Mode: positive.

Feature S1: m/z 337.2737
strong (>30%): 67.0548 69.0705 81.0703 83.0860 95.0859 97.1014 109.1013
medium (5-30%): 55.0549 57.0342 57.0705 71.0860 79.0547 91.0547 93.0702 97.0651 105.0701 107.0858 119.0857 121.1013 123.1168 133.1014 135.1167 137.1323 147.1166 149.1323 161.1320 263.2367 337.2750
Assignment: By mass alone: 149.1323 C11H17+, 137.1323 C10H17+, 123.1168 C9H15+, 119.0857 C9H11+, 109.1013 C8H13+, 107.0858 C8H11+, 105.0701 C8H9+, 97.1014 C7H13+, 97.0651 C6H9O+, 95.0859 C7H11+, 93.0702 C7H9+, 91.0547 C7H7+, 83.0860 C6H11+, 81.0703 C6H9+, 79.0547 C6H7+, 71.0860 C5H11+, 69.0705 C5H9+, 67.0548 C5H7+. No confident formula. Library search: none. RT = 5.6 min

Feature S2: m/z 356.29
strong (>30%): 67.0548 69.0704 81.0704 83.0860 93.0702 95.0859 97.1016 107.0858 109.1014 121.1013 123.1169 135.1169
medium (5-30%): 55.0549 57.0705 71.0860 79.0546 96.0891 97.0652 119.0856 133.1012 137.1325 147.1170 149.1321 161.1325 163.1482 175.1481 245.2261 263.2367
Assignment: By mass alone: 163.1482 C12H19+, 137.1325 C10H17+, 123.1169 C9H15+, 119.0856 C9H11+, 109.1014 C8H13+, 107.0858 C8H11+, 97.1016 C7H13+, 97.0652 C6H9O+, 95.0859 C7H11+, 93.0702 C7H9+, 83.0860 C6H11+, 81.0704 C6H9+, 79.0546 C6H7+, 71.0860 C5H11+, 69.0704 C5H9+, 67.0548 C5H7+. No confident formula. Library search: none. RT = 5.6 min

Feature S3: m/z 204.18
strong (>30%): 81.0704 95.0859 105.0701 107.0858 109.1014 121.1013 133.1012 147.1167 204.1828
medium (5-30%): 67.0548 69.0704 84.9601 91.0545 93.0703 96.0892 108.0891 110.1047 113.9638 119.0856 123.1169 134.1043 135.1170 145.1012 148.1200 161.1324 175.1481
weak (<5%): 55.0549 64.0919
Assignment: No confident formula. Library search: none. RT = 5.7 min

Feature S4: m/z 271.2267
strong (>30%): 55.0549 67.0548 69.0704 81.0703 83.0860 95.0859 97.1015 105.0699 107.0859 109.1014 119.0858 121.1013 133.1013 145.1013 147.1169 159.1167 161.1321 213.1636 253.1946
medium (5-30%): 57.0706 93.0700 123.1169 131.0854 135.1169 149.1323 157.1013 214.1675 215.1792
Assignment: By mass alone: 123.1169 C9H15+, 109.1014 C8H13+, 97.1015 C7H13+, 95.0859 C7H11+, 83.0860 C6H11+, 81.0703 C6H9+, 69.0704 C5H9+, 67.0548 C5H7+. No confident formula. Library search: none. RT = 5.7 min

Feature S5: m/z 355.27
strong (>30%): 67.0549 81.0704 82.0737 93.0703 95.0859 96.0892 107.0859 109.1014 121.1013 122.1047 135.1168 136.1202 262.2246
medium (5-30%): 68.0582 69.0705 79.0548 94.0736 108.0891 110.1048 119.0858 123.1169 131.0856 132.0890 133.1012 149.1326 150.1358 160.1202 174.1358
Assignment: By mass alone: 149.1326 C11H17+, 131.0856 C10H11+, 123.1169 C9H15+, 119.0858 C9H11+, 109.1014 C8H13+, 107.0859 C8H11+, 95.0859 C7H11+, 93.0703 C7H9+, 81.0704 C6H9+, 79.0548 C6H7+, 69.0705 C5H9+. No confident formula. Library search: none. RT = 5.7 min

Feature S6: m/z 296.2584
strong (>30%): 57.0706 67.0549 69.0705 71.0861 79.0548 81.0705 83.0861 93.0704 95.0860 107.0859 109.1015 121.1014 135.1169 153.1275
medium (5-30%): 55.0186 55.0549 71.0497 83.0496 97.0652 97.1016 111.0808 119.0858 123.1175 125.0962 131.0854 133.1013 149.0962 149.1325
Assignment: By mass alone: 153.1275 C10H17O+, 149.1325 C11H17+, 125.0962 C8H13O+, 123.1175 C9H15+, 111.0808 C7H11O+, 109.1015 C8H13+, 107.0859 C8H11+, 97.1016 C7H13+, 97.0652 C6H9O+, 95.0860 C7H11+, 93.0704 C7H9+, 83.0861 C6H11+, 83.0496 C5H7O+, 81.0705 C6H9+, 79.0548 C6H7+, 71.0861 C5H11+, 71.0497 C4H7O+. No confident formula. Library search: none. RT = 5.7 min

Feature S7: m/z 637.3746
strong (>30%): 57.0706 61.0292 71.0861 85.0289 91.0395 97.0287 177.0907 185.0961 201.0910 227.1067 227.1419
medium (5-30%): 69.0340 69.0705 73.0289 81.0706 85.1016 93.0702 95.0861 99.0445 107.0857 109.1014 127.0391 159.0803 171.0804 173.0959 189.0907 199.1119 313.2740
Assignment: By mass alone: 171.0804 C12H11O+, 159.0803 C11H11O+, 127.0391 C6H7O3+, 109.1014 C8H13+, 107.0857 C8H11+, 99.0445 C5H7O2+, 97.0287 C5H5O2+, 95.0861 C7H11+, 93.0702 C7H9+, 91.0395 C3H7O3+, 85.1016 C6H13+, 85.0289 C4H5O2+, 73.0289 C3H5O2+, 71.0861 C5H11+, 69.0340 C4H5O+. No confident formula. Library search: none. RT = 5.8 min

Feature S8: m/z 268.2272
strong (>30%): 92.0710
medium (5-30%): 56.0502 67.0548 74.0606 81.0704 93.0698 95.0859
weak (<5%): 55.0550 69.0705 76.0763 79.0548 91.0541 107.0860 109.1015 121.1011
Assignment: By mass alone: 95.0859 C7H11+, 93.0698 C7H9+, 92.0710 C3H10NO2+, 81.0704 C6H9+, 74.0606 C3H8NO+, 67.0548 C5H7+. No confident formula. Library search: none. RT = 5.8 min

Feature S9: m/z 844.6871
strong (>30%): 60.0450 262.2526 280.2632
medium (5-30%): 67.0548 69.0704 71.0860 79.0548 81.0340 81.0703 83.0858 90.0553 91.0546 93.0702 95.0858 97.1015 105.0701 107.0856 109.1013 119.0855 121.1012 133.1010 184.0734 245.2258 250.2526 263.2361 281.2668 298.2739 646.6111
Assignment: By mass alone: 119.0855 C9H11+, 109.1013 C8H13+, 107.0856 C8H11+, 105.0701 C8H9+, 97.1015 C7H13+, 95.0858 C7H11+, 93.0702 C7H9+, 91.0546 C7H7+, 90.0553 C3H8NO2+, 83.0858 C6H11+, 81.0703 C6H9+, 81.0340 C5H5O+, 79.0548 C6H7+, 71.0860 C5H11+, 69.0704 C5H9+, 67.0548 C5H7+. No confident formula. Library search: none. RT = 5.8 min

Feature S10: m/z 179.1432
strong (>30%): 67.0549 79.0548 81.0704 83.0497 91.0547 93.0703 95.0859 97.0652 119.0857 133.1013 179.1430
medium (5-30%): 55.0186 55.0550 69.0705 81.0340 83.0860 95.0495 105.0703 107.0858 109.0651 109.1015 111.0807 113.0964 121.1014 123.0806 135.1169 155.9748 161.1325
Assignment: By mass alone: 161.1325 C12H17+, 123.0806 C8H11O+, 119.0857 C9H11+, 113.0964 C7H13O+, 111.0807 C7H11O+, 109.1015 C8H13+, 109.0651 C7H9O+, 107.0858 C8H11+, 105.0703 C8H9+, 97.0652 C6H9O+, 95.0859 C7H11+, 95.0495 C6H7O+, 93.0703 C7H9+, 91.0547 C7H7+, 83.0860 C6H11+, 83.0497 C5H7O+, 81.0704 C6H9+, 81.0340 C5H5O+, 79.0548 C6H7+. No confident formula. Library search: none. RT = 5.8 min

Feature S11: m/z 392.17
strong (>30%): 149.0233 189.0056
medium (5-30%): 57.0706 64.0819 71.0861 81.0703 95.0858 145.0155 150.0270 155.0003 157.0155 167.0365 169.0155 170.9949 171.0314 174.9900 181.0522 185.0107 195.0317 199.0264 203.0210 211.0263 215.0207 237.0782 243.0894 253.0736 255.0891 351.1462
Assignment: Likely metal adduct ion. (p = 0.77). RT = 5.8 min

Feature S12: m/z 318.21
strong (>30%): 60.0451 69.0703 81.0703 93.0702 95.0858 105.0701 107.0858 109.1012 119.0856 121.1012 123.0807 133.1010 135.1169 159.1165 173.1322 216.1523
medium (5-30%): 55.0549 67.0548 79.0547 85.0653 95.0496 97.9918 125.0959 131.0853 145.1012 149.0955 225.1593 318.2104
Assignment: By mass alone: 125.0959 C8H13O+, 109.1012 C8H13+, 107.0858 C8H11+, 105.0701 C8H9+, 95.0858 C7H11+, 95.0496 C6H7O+, 93.0702 C7H9+, 85.0653 C5H9O+, 81.0703 C6H9+, 79.0547 C6H7+, 69.0703 C5H9+, 67.0548 C5H7+. No confident formula. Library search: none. RT = 5.9 min

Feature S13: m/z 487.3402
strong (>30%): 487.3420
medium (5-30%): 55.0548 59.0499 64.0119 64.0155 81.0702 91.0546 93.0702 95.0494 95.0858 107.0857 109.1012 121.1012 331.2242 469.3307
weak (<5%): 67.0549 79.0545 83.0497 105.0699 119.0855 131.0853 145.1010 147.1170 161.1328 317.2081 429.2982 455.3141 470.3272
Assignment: By mass alone: 161.1328 C12H17+, 131.0853 C10H11+, 119.0855 C9H11+, 109.1012 C8H13+, 107.0857 C8H11+, 105.0699 C8H9+, 95.0858 C7H11+, 95.0494 C6H7O+, 93.0702 C7H9+, 91.0546 C7H7+, 83.0497 C5H7O+, 81.0702 C6H9+, 79.0545 C6H7+, 55.0548 C4H7+. No confident formula. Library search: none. RT = 5.9 min

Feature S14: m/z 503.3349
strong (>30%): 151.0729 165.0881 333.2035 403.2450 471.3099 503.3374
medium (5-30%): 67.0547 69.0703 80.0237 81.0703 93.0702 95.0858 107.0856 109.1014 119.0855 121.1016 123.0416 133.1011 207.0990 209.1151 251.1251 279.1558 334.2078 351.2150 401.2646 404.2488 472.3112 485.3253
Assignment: By mass alone: 119.0855 C9H11+, 109.1014 C8H13+, 107.0856 C8H11+, 95.0858 C7H11+, 93.0702 C7H9+, 81.0703 C6H9+, 69.0703 C5H9+, 67.0547 C5H7+. No confident formula. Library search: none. RT = 5.9 min

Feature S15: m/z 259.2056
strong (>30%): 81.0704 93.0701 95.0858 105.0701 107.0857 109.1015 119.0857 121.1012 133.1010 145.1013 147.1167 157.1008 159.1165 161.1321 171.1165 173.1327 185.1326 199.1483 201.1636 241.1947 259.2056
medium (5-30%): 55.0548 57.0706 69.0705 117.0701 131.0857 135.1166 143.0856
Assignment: By mass alone: 173.1327 C13H17+, 143.0856 C11H11+, 131.0857 C10H11+, 119.0857 C9H11+, 117.0701 C9H9+, 109.1015 C8H13+, 107.0857 C8H11+, 105.0701 C8H9+, 95.0858 C7H11+, 93.0701 C7H9+, 81.0704 C6H9+. No confident formula. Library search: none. RT = 5.9 min

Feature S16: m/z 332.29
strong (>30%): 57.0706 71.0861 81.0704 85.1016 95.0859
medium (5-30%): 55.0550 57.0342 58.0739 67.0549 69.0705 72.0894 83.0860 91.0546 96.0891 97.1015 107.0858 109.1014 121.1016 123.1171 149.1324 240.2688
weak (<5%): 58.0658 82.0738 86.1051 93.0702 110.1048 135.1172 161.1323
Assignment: By mass alone: 123.1171 C9H15+, 109.1014 C8H13+, 107.0858 C8H11+, 97.1015 C7H13+, 95.0859 C7H11+, 91.0546 C7H7+, 85.1016 C6H13+, 83.0860 C6H11+, 81.0704 C6H9+, 71.0861 C5H11+, 69.0705 C5H9+. No confident formula. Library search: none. RT = 6.0 min

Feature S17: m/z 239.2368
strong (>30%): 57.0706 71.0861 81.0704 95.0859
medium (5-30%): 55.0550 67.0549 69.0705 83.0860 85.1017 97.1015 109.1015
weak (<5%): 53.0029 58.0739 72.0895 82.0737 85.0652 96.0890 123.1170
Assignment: By mass alone: 109.1015 C8H13+, 97.1015 C7H13+, 95.0859 C7H11+, 85.1017 C6H13+, 83.0860 C6H11+, 81.0704 C6H9+, 71.0861 C5H11+. No confident formula. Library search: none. RT = 6.0 min

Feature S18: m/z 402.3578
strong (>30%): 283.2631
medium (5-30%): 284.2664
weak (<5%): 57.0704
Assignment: No confident formula. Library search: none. RT = 6.0 min

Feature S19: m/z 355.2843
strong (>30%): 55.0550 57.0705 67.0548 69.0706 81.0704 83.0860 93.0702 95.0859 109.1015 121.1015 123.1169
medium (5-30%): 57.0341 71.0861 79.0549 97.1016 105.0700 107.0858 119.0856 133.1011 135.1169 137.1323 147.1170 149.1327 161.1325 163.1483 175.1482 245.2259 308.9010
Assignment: By mass alone: 163.1483 C12H19+, 149.1327 C11H17+, 137.1323 C10H17+, 123.1169 C9H15+, 119.0856 C9H11+, 109.1015 C8H13+, 107.0858 C8H11+, 105.0700 C8H9+, 97.1016 C7H13+, 95.0859 C7H11+, 93.0702 C7H9+, 83.0860 C6H11+, 81.0704 C6H9+, 71.0861 C5H11+, 67.0548 C5H7+. No confident formula. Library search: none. RT = 6.0 min

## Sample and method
Species: Euphorbiaceae
Acquired on: Q-Exactive Plus
Study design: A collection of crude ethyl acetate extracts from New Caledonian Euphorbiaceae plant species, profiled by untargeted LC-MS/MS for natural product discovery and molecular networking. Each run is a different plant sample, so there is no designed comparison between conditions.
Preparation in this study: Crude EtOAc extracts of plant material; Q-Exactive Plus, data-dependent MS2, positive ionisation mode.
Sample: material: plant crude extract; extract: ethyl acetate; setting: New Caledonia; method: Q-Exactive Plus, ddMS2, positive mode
Study: New Caledonian Euphorbiaceae part1
